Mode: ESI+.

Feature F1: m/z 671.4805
- large (50-100%): 671.481 [C39H68NaO7+ (precursor)]
- small (0-15%): 333.204 / 335.219 / 336.220 / 337.271 / 391.244 / 543.362 [C31H52NaO6+] / 561.371 / 668.450 / 669.465
-> Ion formula probably C39H68NaO7+. Retention time: 10.0 min.

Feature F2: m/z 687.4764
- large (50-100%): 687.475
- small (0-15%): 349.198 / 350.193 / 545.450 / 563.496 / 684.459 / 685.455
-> Ion formula probably C37H69NO8P+. The selected precursor is its M+1 isotope peak. Retention time: 10.0 min.

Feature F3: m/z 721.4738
- large (50-100%): 148.997 [C2H7NaO4P+] / 577.517
- medium (15-50%): 575.498 / 576.500 / 578.520 / 595.466 / 597.484 [C37H66NaO4+] / 599.497 / 721.471 [C39H71NaO8P+ (precursor)]
- small (0-15%): 598.483
-> Ion formula probably C39H71NaO8P+. Retention time: 10.1 min.
Candidates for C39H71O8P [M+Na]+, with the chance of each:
  CCC=CCC=CCC=CCCCCCCCC(=O)OC(COC(=O)CCCCCCCCCCCCCCC)COP(=O)(O)OCC 0.25
  CCCC=CCC=CCCCCCCCC(=O)OC(COC(=O)CCCCCCCC=CCCCCCCCC)COP(=O)(O)OCC 0.10
  CCCCC=CCCCCCCCC(=O)OCC(COP(=O)(O)OCC)OC(=O)CCCCCCCCCC=CCC=CCCCCC 0.08
  CCCC=CCCCCCCCC(=O)OCC(COP(=O)(O)OCC)OC(=O)CCCCCCCCCC=CCC=CCCCCCC 0.03
  none of these 0.54

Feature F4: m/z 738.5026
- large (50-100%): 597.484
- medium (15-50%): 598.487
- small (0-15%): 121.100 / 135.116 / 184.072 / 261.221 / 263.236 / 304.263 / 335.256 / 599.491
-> Ion formula C41H73NO8P+; adduct and structure open. Retention time: 10.1 min.

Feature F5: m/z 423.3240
- large (50-100%): 165.090 [C10H13O2+]
- medium (15-50%): 205.123 [C13H17O2+]
- small (0-15%): 81.069 [C6H9+] / 109.103 / 137.130 / 164.082 / 166.095 / 203.060 / 203.106 [C13H15O2+] / 365.103
-> Ion formula probably C29H43O2+. Class: Prenol lipids. Retention time: 10.1 min.
Candidates, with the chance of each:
  Vatiquinone, CC(C)=CCCC(C)=CCCC(C)=CCCC(C)(O)CCC1=C(C)C(=O)C(C)=C(C)C1=O as [M+H-H2O]+ 0.07
  CC(C=CC1C(C)CCCC1(C)C)=CC=CC1(C)CCc2c(C)c(O)c(C)c(C)c2O1 as [M+H]+ 0.06
  CC(C)=CCCC(C)=CCCC(C)=CC=CC1(C)CCc2c(C)c(O)c(C)c(C)c2O1 as [M+H]+ (in silico) 0.04
  none of these 0.83

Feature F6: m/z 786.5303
- large (50-100%): 786.534 [C42H77NO10P+ (precursor)]
- medium (15-50%): 335.257 [C21H35O3+]
- small (0-15%): 184.070 / 261.221 [C18H29O+] / 447.291 / 505.325 [C26H50O7P+] / 599.502 [C39H67O4+] / 603.536 [C39H71O4+] / 679.461 / 783.474
-> Ion formula probably C42H77NO10P+. Class: Glycerophospholipids. Retention time: 10.2 min.

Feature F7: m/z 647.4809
- large (50-100%): 647.481 [C37H68NaO7+ (precursor)]
- small (0-15%): 275.202 [C18H27O2+] / 277.216 / 335.214 [C18H32NaO4+] / 336.227 / 337.101 / 339.290 / 391.241 [C21H36NaO5+] / 519.365 [C29H52NaO6+] / 645.463
-> Ion C37H68NaO7+, likely [M+Na]+ of C37H68O7; structure open. This scan alone may not settle the call. Retention time: 10.3 min.

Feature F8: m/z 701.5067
- large (50-100%): 575.499 / 577.516
- medium (15-50%): 183.040 [C5H12O5P+] / 313.272 [C19H37O3+] / 573.484 / 574.487 / 576.506 / 578.522
- small (0-15%): 239.236 [C16H31O+] / 559.468
-> [M+H]+ of C39H73O8P; a weak lead is CCCCCC=CCC=CCCCCCCCC(=O)OCC(COP(=O)(O)OCC)OC(=O)CCCCCCCCCCCCCCC or something close to it. Class: Glycerophospholipids. Retention time: 10.3 min.
Candidates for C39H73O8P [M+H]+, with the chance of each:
  1-palmitoyl-2-linoleoyl-glycero-3-phosphoethanol, CCCCCC=CCC=CCCCCCCCC(=O)OC(COC(=O)CCCCCCCCCCCCCCC)COP(=O)(O)OCC 0.30
  CCCCCC=CCC=CCCCCCCCC(=O)OCC(COP(=O)(O)OCC)OC(=O)CCCCCCCCCCCCCCC 0.14
  none of these 0.56

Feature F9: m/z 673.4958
- large (50-100%): 673.498 [C39H70NaO7+ (precursor)]
- medium (15-50%): 671.483
- small (0-15%): 335.217 [C18H32NaO4+] / 336.221 / 337.272 / 339.288 / 549.485 / 551.501 / 573.486 / 577.520
-> Ion formula probably C39H70NaO7+. This scan alone may not settle the call. Retention time: 10.3 min.

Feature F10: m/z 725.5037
- large (50-100%): 148.996 [C2H7NaO4P+] / 599.499 [C37H68NaO4+] / 725.503 [C39H75NaO8P+ (precursor)]
- medium (15-50%): 577.518 / 597.478 / 600.505 / 601.513 / 603.531 [C37H72NaO4+] / 723.488
- small (0-15%): 575.499
-> Ion C39H75NaO8P+, likely [M+Na]+ of C39H75O8P; structure open. Class: Glycerophospholipids. Retention time: 10.4 min.
Candidates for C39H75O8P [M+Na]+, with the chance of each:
  1-palmitoyl-2-oleoyl-glycero-3-phosphoethanol, CCCCCCCCC=CCCCCCCCC(=O)OC(COC(=O)CCCCCCCCCCCCCCC)COP(=O)(O)OCC 0.30
  CCCCCCCCC=CCCCCCCCC(=O)OCC(COP(=O)(O)OCC)OC(=O)CCCCCCCCCCCCCCC 0.11
  none of these 0.59

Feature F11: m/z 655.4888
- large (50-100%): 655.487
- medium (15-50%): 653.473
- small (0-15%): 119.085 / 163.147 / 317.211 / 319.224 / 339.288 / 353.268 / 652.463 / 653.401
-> Ion formula probably C39H68NaO6+. This scan alone may not settle the call. Retention time: 10.4 min.

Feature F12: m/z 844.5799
- large (50-100%): 844.574 [C49H83NO8P+ (precursor)]
- small (0-15%): 117.084 / 157.103 [C12H13+] / 203.054 / 389.249 / 447.291 / 506.339 [C29H49NO4P+] / 563.380 / 621.414 / 737.504
-> Ion formula probably C49H83NO8P+. This scan alone may not settle the call. Retention time: 10.5 min.

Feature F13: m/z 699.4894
- large (50-100%): 573.484 / 575.501 [C37H67O4+] / 577.516 [C37H69O4+]
- medium (15-50%): 183.041 [C5H12O5P+] / 239.238 [C16H31O+] / 313.271 [C19H37O3+] / 574.490 / 576.503 / 578.518
- small (0-15%): 148.997
-> Ion formula probably C39H72O8P+. This ion alone may not settle the call. Retention time: 10.6 min.

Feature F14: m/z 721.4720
- large (50-100%): 148.997 [C2H7NaO4P+] / 577.516
- medium (15-50%): 575.502 / 578.520 / 595.465 / 597.482 / 599.498 / 721.473 [C39H71NaO8P+ (precursor)]
- small (0-15%): 573.489 / 576.505
-> Ion formula probably C39H71NaO8P+. Retention time: 10.6 min.
Candidates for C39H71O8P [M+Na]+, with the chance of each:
  CCC=CCC=CCC=CCCCCCCCC(=O)OC(COC(=O)CCCCCCCCCCCCCCC)COP(=O)(O)OCC 0.25
  CCCC=CCC=CCCCCCCCC(=O)OC(COC(=O)CCCCCCCC=CCCCCCCCC)COP(=O)(O)OCC 0.10
  CCCCC=CCCCCCCCC(=O)OCC(COP(=O)(O)OCC)OC(=O)CCCCCCCCCC=CCC=CCCCCC 0.08
  CCCC=CCCCCCCCC(=O)OCC(COP(=O)(O)OCC)OC(=O)CCCCCCCCCC=CCC=CCCCCCC 0.03
  none of these 0.54

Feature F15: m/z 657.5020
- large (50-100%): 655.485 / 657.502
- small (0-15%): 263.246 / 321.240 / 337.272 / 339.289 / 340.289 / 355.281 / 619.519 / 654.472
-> Ion formula probably C39H70NaO6+. Retention time: 10.7 min.

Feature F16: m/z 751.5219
- large (50-100%): 148.997 [C2H7NaO4P+] / 751.520 [C41H77NaO8P+ (precursor)]
- medium (15-50%): 184.073 / 623.500 / 625.510 / 626.511 / 748.493 / 749.011 / 749.504
- small (0-15%): 603.535
-> Ion formula probably C41H77NaO8P+. Retention time: 10.7 min.
Candidates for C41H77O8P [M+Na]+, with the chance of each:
  CCCCCCCCC=CCCCCCCCC(=O)OCC(COP(=O)(O)OCC)OC(=O)CCCCCCCC=CCCCCCCCC 0.30
  CCCCCCCCC=CCCCCCCCC(=O)OCC(COP(=O)(OC)OC)OC(=O)CCCCCCCC=CCCCCCCCC 0.14
  none of these 0.56

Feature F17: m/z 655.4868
- large (50-100%): 655.489 [C39H68NaO6+ (precursor)]
- small (0-15%): 261.224 [C18H29O+] / 317.214 [C20H29O3+] / 318.209 / 319.224 / 337.269 / 365.109 / 375.253 / 653.393 / 653.466
-> Ion formula probably C39H68NaO6+. Retention time: 10.8 min.

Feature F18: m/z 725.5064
- large (50-100%): 148.997 [C2H7NaO4P+] / 725.506 [C39H75NaO8P+ (precursor)]
- medium (15-50%): 577.519 / 597.483 / 599.500 [C37H68NaO4+] / 600.502 / 603.535 [C37H72NaO4+] / 723.489
- small (0-15%): 601.510 / 722.477
-> Ion C39H75NaO8P+, likely [M+Na]+ of C39H75O8P; structure open. Class: Glycerophospholipids. Retention time: 10.9 min.
Candidates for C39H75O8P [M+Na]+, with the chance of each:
  1-palmitoyl-2-oleoyl-glycero-3-phosphoethanol, CCCCCCCCC=CCCCCCCCC(=O)OC(COC(=O)CCCCCCCCCCCCCCC)COP(=O)(O)OCC 0.30
  CCCCCCCCC=CCCCCCCCC(=O)OCC(COP(=O)(O)OCC)OC(=O)CCCCCCCCCCCCCCC 0.11
  none of these 0.59

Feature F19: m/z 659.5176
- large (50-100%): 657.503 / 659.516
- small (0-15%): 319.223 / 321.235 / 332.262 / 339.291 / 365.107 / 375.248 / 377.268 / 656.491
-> Ion formula C39H72NaO6+; adduct and structure open. Retention time: 11.0 min.

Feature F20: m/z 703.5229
- large (50-100%): 575.499 / 577.516 [C37H69O4+]
- medium (15-50%): 203.052 / 365.106 / 576.502 / 578.521 / 701.529
- small (0-15%): 183.040 [C5H12O5P+] / 313.274 [C19H37O3+] / 574.490
-> Ion C39H76O8P+, likely [M+H]+ of C39H75O8P; structure open. Class: Glycerophospholipids. Retention time: 11.1 min.
Candidates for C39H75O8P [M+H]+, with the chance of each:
  1-palmitoyl-2-oleoyl-glycero-3-phosphoethanol, CCCCCCCCC=CCCCCCCCC(=O)OC(COC(=O)CCCCCCCCCCCCCCC)COP(=O)(O)OCC 0.30
  CCCCCCCCC=CCCCCCCCC(=O)OCC(COP(=O)(O)OCC)OC(=O)CCCCCCCCCCCCCCC 0.08
  none of these 0.62

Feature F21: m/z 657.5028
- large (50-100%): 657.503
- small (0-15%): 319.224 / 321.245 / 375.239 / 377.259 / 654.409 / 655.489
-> Ion formula probably C39H70NaO6+. This scan alone may not settle the call. Retention time: 11.2 min.

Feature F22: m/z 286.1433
- large (50-100%): 201.053 [C12H9O3+]
- medium (15-50%): 115.054 [C9H7+] / 135.044 [C8H7O2+] / 143.048 [C10H7O+] / 171.043 [C11H7O2+] / 228.893
- small (0-15%): 210.883 / 238.877 / 251.909 / 286.143 [C17H20NO3+ (precursor)]
-> Ion formula probably C17H20NO3+. This scan alone may not settle the call. Retention time: 11.2 min.

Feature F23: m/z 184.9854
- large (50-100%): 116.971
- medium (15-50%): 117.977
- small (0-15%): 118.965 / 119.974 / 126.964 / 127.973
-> Likely inorganic or metal-containing ion. Retention time: 11.3 min.

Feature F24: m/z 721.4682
- large (50-100%): 148.997 [C2H7NaO4P+] / 577.516
- medium (15-50%): 443.254 / 575.494 / 578.518 / 595.466 / 597.484 [C37H66NaO4+] / 598.489 / 599.499 [C37H68NaO4+] / 721.473 [C39H71NaO8P+ (precursor)]
-> Ion formula probably C39H71NaO8P+. Retention time: 11.4 min.
Candidates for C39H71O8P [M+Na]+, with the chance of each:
  CCC=CCC=CCC=CCCCCCCCC(=O)OC(COC(=O)CCCCCCCCCCCCCCC)COP(=O)(O)OCC 0.25
  CCCC=CCC=CCCCCCCCC(=O)OC(COC(=O)CCCCCCCC=CCCCCCCCC)COP(=O)(O)OCC 0.10
  CCCCC=CCCCCCCCC(=O)OCC(COP(=O)(O)OCC)OC(=O)CCCCCCCCCC=CCC=CCCCCC 0.08
  CCCC=CCCCCCCCC(=O)OCC(COP(=O)(O)OCC)OC(=O)CCCCCCCCCC=CCC=CCCCCCC 0.03
  none of these 0.54

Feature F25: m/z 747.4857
- large (50-100%): 747.487 [C41H73NaO8P+ (precursor)]
- medium (15-50%): 148.997 [C2H7NaO4P+] / 745.469
- small (0-15%): 465.234 / 469.266 / 601.511 / 603.530 / 619.466 / 625.512 / 744.821
-> Ion formula probably C41H73NaO8P+. This ion alone may not settle the call. Retention time: 11.5 min.

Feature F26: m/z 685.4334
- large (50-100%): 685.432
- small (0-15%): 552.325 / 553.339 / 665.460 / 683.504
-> Ion formula probably C42H63NaO4P+. This ion alone may not settle the call. Retention time: 11.8 min.

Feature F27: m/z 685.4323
- large (50-100%): 685.432 [C42H63NaO4P+ (precursor)]
- small (0-15%): 553.335 [C32H51NaO4P+] / 609.394
-> [M+Na]+ of C42H63O4P, probably Tris(2,4-di-tert-butylphenyl)phosphate, CC(C)(C)c1ccc(OP(=O)(Oc2ccc(C(C)(C)C)cc2C(C)(C)C)Oc2ccc(C(C)(C)C)cc2C(C)(C)C)c(C(C)(C)C)c1. Class: Organic phosphoric acids and derivatives. This ion alone may not settle the call. Retention time: 11.8 min.

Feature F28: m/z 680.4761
- large (50-100%): 495.263 [C30H40O4P+] / 551.326 [C34H48O4P+] / 607.389 [C38H56O4P+] / 663.451 [C42H64O4P+]
- medium (15-50%): 439.203 [C26H32O4P+] / 496.266 / 552.330 / 608.391 / 664.448 [C41H63NO4P+]
- small (0-15%): 553.336
-> Ion formula probably C42H67NO4P+. Class: Organic phosphoric acids and derivatives. Retention time: 11.8 min.

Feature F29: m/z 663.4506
- large (50-100%): 495.265 [C30H40O4P+] / 551.325 [C34H48O4P+] / 607.390 [C38H56O4P+]
- medium (15-50%): 439.203 [C26H32O4P+] / 496.268 / 552.326 / 608.389 / 663.455 [C42H64O4P+ (precursor)]
- small (0-15%): 383.141 [C22H24O4P+] / 497.271
-> [M+H]+ of C42H63O4P, probably Tris(2,4-di-tert-butylphenyl)phosphate, CC(C)(C)c1ccc(OP(=O)(Oc2ccc(C(C)(C)C)cc2C(C)(C)C)Oc2ccc(C(C)(C)C)cc2C(C)(C)C)c(C(C)(C)C)c1. This scan alone may not settle the call. Retention time: 11.8 min.
Candidates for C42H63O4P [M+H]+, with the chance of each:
  Tris(2,4-di-tert-butylphenyl)phosphate, CC(C)(C)c1ccc(OP(=O)(Oc2ccc(C(C)(C)C)cc2C(C)(C)C)Oc2ccc(C(C)(C)C)cc2C(C)(C)C)c(C(C)(C)C)c1 0.73
  none of these 0.27

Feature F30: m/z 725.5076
- large (50-100%): 148.997 [C2H7NaO4P+]
- medium (15-50%): 577.517 / 597.489 / 599.494 / 600.504 / 685.434 / 723.495 / 725.500
- small (0-15%): 578.520 / 686.441
-> Ion C39H75NaO8P+, likely [M+Na]+ of C39H75O8P; structure open. Class: Glycerophospholipids. Retention time: 11.9 min.
Candidates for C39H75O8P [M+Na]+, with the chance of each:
  1-palmitoyl-2-oleoyl-glycero-3-phosphoethanol, CCCCCCCCC=CCCCCCCCC(=O)OC(COC(=O)CCCCCCCCCCCCCCC)COP(=O)(O)OCC 0.30
  CCCCCCCCC=CCCCCCCCC(=O)OCC(COP(=O)(O)OCC)OC(=O)CCCCCCCCCCCCCCC 0.11
  none of these 0.59

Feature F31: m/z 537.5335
- large (50-100%): 282.278 [C18H36NO+]
- medium (15-50%): 281.295 [C18H37N2+] / 283.281 / 299.305 [C18H39N2O+]
- small (0-15%): 254.245 / 284.285 / 300.306 / 310.313 / 535.323 / 537.535 [C34H69N2O2+ (precursor)]
-> [M+H]+ of C34H68N2O2; a weak lead is N-[2-(hexadecanoylamino)ethyl]hexadecanamide, CCCCCCCCCCCCCCCC(=O)NCCNC(=O)CCCCCCCCCCCCCCC or something close to it. Class: Fatty Acyls. Retention time: 12.0 min.
Candidates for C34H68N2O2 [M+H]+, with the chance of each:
  N-[2-(hexadecanoylamino)ethyl]hexadecanamide, CCCCCCCCCCCCCCCC(=O)NCCNC(=O)CCCCCCCCCCCCCCC 0.68
  none of these 0.32

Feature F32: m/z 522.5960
- large (50-100%): 522.596 [C36H76N+ (precursor)]
- small (0-15%): 270.316 [C18H40N+] / 271.324
-> Ion formula C36H76N+; adduct and structure open. This scan alone may not settle the call. Retention time: 12.0 min.

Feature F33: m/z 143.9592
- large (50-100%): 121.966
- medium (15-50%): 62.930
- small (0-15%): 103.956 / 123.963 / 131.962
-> Likely inorganic or metal-containing ion. Retention time: 12.8 min.

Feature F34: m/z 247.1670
- large (50-100%): 124.087 [C6H10N3+]
- medium (15-50%): 148.086 [C8H10N3+]
- small (0-15%): 107.059 [C6H7N2+] / 125.092 / 149.086 / 165.113 [C8H13N4+]
-> Ion formula probably C12H19N6+. Retention time: 13.1 min.

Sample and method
Source given for the study: food metagenome
Mass spectrometer: maXis
Sample: extract: ethanol-water (19:1); material: Brussels_sprouts_cooked_from_fresh_fat_added_in_cooking; method: C18 reverse phase UHPLC, ESI positive, Bruker maXis impact HD; setting: solid material, frozen; food category: food_source_plant
Study: GFOP - Food - Beverage - Data set 1
Keywords: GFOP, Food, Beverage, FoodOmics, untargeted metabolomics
